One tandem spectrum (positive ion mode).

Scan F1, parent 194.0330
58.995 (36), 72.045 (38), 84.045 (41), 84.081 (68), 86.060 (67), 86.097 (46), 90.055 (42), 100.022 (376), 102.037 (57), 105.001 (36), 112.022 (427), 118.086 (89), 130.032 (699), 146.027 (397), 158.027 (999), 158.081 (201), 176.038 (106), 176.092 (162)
Best ion formula, uncertain: C6H9KN3O2+. Another ion of the same compound would help confirm this. Much of the strong signal is not assigned to this ion. RT = 0.3 min
